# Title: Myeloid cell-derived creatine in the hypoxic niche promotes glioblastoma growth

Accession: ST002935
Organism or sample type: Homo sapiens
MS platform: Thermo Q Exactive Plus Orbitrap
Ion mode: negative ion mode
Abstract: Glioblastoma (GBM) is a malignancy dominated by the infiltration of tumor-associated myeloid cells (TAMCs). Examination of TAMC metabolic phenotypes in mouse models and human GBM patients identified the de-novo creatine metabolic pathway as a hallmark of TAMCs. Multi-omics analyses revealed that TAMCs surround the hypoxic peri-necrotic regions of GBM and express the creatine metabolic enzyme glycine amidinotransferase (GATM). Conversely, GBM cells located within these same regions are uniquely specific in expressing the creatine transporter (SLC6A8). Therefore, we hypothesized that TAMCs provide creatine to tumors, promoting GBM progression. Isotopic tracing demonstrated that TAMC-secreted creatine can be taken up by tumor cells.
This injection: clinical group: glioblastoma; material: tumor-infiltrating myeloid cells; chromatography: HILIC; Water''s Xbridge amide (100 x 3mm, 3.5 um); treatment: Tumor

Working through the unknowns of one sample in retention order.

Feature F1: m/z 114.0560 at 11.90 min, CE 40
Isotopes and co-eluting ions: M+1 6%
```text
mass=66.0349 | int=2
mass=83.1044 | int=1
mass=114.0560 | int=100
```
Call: C5H8NO2-; most likely C5H9NO2 as [M-H]-. No structure assigned. A better scan would help confirm this.
Peak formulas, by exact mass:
  66.0349 = C4H4N- (CH4O2 lost)
  114.0560 = C5H8NO2- precursor

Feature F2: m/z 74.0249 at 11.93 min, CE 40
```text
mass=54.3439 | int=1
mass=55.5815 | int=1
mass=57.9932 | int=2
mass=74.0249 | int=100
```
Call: Composition C2H4NO2-; not identified further. Possibly formed in the source.

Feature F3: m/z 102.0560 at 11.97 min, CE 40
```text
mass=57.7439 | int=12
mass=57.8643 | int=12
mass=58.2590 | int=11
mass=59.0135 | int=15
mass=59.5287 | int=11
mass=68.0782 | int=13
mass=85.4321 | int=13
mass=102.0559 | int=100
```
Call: Composition C4H8NO2-; not identified further. A better scan would help confirm this. The spectrum may be mixed.

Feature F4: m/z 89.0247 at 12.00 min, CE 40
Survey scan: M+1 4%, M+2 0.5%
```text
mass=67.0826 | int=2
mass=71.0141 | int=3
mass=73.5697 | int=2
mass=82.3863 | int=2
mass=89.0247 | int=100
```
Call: Composition C3H5O3-; not identified further. A better scan would help confirm this.

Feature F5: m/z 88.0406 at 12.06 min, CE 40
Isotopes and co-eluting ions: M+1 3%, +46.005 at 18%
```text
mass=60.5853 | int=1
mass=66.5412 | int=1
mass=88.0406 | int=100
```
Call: Best ion formula, uncertain: C3H6NO2-. Possibly formed in the source.

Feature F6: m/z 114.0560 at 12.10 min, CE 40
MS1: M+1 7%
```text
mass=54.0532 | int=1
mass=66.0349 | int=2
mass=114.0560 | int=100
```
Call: C5H8NO2-; most likely C5H9NO2 as [M-H]-. No structure assigned. A better scan would help confirm this.
Possible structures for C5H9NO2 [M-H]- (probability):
  N-Methyldiacetamide, CC(=O)N(C)C(C)=O: 0.12
  2-(prop-1-en-2-ylamino)acetic acid, C=C(C)NCC(=O)O: 0.08
  N-hydroxy-N-prop-1-en-2-ylacetamide, C=C(C)N(O)C(C)=O: 0.03
  N-(2-oxopropyl)acetamide, CC(=O)CNC(C)=O: 0.03
  something else: 0.74
Peak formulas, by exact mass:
  66.0349 = C4H4N- (CH4O2 lost)
  114.0560 = C5H8NO2- precursor

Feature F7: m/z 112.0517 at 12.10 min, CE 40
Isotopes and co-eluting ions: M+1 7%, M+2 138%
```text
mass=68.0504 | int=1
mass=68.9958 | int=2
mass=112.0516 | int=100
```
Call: C4H6N3O-; most likely C4H7N3O as [M-H]-. No structure assigned.

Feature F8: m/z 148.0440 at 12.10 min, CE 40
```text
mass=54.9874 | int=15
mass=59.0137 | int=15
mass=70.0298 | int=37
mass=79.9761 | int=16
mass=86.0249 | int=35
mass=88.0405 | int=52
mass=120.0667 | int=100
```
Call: Composition C5H10NO2S-; not identified further. The spectrum may be mixed.
Peak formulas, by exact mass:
  59.0137 = C2H3O2- (C3H7NS lost)
  70.0298 = C3H4NO- (C2H6OS lost)
  86.0249 = C3H4NO2- (C2H6S lost)
  88.0405 = C3H6NO2- (C2H4S lost)

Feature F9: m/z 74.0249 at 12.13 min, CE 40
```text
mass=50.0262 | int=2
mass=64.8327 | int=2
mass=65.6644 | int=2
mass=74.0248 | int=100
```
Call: Composition C2H4NO2-; not identified further. Possibly formed in the source.

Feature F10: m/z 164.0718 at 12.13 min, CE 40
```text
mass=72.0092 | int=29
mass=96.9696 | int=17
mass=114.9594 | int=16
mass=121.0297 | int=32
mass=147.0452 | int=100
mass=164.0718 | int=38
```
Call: [M-H]- of C9H11NO2, probably Phenylalanine, NC(Cc1ccccc1)C(=O)O. The spectrum may be mixed.
Possible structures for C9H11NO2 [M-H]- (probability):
  Phenylalanine, NC(Cc1ccccc1)C(=O)O: 0.86
  something else: 0.14
Peak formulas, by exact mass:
  72.0092 = C2H2NO2- (C7H8 lost)
  121.0297 = C7H5O2- (C2H5N lost)
  147.0452 = C9H7O2- (NH3 lost)
  164.0718 = C9H10NO2- precursor

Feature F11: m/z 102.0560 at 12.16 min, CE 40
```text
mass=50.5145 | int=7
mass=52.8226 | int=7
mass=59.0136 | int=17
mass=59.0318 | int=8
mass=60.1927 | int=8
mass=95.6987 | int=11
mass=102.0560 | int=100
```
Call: Composition C4H8NO2-; not identified further. A better scan would help confirm this. The spectrum may be mixed.

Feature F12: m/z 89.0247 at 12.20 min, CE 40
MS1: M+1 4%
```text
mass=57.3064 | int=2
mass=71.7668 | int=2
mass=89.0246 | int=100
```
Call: Composition C3H5O3-; not identified further. A better scan would help confirm this.

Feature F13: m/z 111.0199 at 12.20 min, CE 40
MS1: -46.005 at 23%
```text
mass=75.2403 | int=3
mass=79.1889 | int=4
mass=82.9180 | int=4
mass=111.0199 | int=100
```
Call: Best ion formula, uncertain: C4H3N2O2-. A better scan would help confirm this.

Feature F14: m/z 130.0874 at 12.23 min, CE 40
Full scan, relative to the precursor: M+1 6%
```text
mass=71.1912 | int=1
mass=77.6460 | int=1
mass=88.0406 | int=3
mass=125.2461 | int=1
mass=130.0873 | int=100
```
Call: Composition C6H12NO2-; not identified further. A better scan would help confirm this.

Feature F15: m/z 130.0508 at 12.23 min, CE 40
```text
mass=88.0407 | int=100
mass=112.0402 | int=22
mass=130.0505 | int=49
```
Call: C5H8NO3-; most likely C5H9NO3 as [M-H]-. No structure assigned. Likely class: Carboxylic acids and derivatives. A better scan would help confirm this. The spectrum may be mixed.
Possible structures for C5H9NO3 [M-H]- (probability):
  N-acetylalanine, CC(=O)NC(C)C(=O)O: 0.43
  2-(1-hydroxyethenylamino)propanoic acid, C=C(O)NC(C)C(=O)O: 0.16
  N-Acetyl-beta-alanine, CC(=O)NCCC(=O)O: 0.14
  something else: 0.27
Peak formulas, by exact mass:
  88.0407 = C3H6NO2- (C2H2O lost)
  112.0402 = C5H6NO2- (H2O lost)
  130.0505 = C5H8NO3- precursor

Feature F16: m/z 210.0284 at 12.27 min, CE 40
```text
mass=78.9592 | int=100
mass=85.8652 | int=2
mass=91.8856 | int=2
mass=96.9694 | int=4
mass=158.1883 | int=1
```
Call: [M-H]- of C4H10N3O5P; a weak lead is Phosphocreatine, CN(CC(=O)O)C(=N)NP(=O)(O)O or something close to it. Likely class: Carboxylic acids and derivatives.
Possible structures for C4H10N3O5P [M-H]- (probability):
  Phosphocreatine, CN(CC(=O)O)C(=N)NP(=O)(O)O: 0.41
  phosphono 2-[carbamimidoyl(methyl)amino]acetate, CN(CC(=O)OP(=O)(O)O)C(=N)N: 0.05
  3-[[amino-(phosphonoamino)methylidene]amino]propanoic acid, NC(=NCCC(=O)O)NP(=O)(O)O: 0.03
  something else: 0.51
Peak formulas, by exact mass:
  78.9592 = O3P-

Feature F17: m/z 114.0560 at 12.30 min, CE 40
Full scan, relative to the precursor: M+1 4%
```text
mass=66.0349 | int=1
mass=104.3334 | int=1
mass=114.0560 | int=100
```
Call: C5H8NO2-; most likely C5H9NO2 as [M-H]-. No structure assigned. A better scan would help confirm this.
Possible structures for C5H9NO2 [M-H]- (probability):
  N-Methyldiacetamide, CC(=O)N(C)C(C)=O: 0.12
  2-(prop-1-en-2-ylamino)acetic acid, C=C(C)NCC(=O)O: 0.08
  N-hydroxy-N-prop-1-en-2-ylacetamide, C=C(C)N(O)C(C)=O: 0.03
  N-(2-oxopropyl)acetamide, CC(=O)CNC(C)=O: 0.03
  something else: 0.74
Peak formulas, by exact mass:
  66.0349 = C4H4N- (CH4O2 lost)
  114.0560 = C5H8NO2- precursor

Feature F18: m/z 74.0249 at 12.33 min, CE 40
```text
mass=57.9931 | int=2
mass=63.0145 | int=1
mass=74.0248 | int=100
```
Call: Composition C2H4NO2-; not identified further. Possibly formed in the source.
Peak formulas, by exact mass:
  57.9931 = CNO2- (CH4 lost)
  74.0248 = C2H4NO2- precursor

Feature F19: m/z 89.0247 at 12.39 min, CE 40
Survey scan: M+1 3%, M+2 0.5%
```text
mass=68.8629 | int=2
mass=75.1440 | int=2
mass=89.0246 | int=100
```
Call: Composition C3H5O3-; not identified further. A better scan would help confirm this.

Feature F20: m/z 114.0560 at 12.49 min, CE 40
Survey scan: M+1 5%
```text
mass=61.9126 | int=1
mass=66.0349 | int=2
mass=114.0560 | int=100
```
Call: C5H8NO2-; most likely C5H9NO2 as [M-H]-. No structure assigned. A better scan would help confirm this.
Possible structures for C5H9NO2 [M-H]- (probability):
  N-Methyldiacetamide, CC(=O)N(C)C(C)=O: 0.12
  2-(prop-1-en-2-ylamino)acetic acid, C=C(C)NCC(=O)O: 0.08
  N-hydroxy-N-prop-1-en-2-ylacetamide, C=C(C)N(O)C(C)=O: 0.03
  N-(2-oxopropyl)acetamide, CC(=O)CNC(C)=O: 0.03
  something else: 0.74
Peak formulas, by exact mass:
  66.0349 = C4H4N- (CH4O2 lost)
  114.0560 = C5H8NO2- precursor

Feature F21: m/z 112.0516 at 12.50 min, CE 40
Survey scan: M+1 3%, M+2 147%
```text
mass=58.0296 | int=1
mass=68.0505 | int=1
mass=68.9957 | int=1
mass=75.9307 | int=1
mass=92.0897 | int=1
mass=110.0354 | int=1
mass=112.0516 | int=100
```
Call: C4H6N3O-; most likely C4H7N3O as [M-H]-. No structure assigned.

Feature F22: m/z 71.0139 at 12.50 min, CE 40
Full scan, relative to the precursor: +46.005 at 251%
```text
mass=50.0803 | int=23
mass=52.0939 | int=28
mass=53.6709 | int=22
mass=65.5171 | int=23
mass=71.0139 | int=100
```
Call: Composition C3H3O2-; not identified further. This ion alone may not settle the call.

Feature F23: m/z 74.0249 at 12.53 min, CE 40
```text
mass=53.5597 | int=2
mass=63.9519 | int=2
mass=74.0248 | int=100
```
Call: Composition C2H4NO2-; not identified further. Possibly formed in the source.

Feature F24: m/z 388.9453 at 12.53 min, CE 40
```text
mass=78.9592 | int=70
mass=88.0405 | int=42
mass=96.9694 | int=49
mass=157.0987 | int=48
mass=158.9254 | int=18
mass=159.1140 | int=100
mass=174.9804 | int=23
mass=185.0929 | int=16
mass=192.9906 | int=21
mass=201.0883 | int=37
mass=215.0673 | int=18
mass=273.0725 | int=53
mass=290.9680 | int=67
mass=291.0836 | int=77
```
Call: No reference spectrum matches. No confident formula. Mass differences fit H3PO4 to 290.9680. Low-mass fragments fit 159.1140 C7H15N2O2-, 88.0405 C3H6NO2-. The spectrum may be mixed.

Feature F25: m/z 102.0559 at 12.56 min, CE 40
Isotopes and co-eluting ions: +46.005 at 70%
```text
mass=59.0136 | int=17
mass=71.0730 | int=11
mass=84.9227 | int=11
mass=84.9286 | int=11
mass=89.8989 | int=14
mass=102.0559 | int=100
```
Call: C4H8NO2-; most likely C4H9NO2 as [M-H]-. No structure assigned.

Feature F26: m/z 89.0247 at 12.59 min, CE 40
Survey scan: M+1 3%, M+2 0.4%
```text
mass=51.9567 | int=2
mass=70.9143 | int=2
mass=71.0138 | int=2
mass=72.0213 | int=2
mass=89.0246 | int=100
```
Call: Best ion formula, uncertain: C3H5O3-.
Possible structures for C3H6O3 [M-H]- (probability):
  Lactic acid, CC(O)C(=O)O: 0.16
  something else: 0.84
Peak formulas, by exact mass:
  71.0138 = C3H3O2- (H2O lost)
  89.0246 = C3H5O3- precursor

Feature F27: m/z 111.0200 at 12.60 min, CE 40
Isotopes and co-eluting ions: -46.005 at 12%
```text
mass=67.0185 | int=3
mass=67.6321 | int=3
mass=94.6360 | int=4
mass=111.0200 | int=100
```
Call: Composition C4H3N2O2-; not identified further. A better scan would help confirm this.

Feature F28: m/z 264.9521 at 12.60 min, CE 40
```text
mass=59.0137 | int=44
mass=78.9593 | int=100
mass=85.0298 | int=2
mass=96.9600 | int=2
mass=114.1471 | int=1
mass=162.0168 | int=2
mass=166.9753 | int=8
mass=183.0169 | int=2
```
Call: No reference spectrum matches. Formula candidates: C3H7O10P2- 0.88. Top candidate: [M-H]- of C3H8O10P2. If C3H7O10P2-: fragment formulas: 166.9753 C3H4O6P-, 78.9593 O3P-, 59.0137 C2H3O2-.

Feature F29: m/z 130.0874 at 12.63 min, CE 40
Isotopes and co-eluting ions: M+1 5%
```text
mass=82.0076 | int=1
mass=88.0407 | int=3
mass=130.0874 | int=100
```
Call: Composition C6H12NO2-; not identified further. A better scan would help confirm this.
Peak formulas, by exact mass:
  88.0407 = C3H6NO2- (C3H6 lost)
  130.0874 = C6H12NO2- precursor
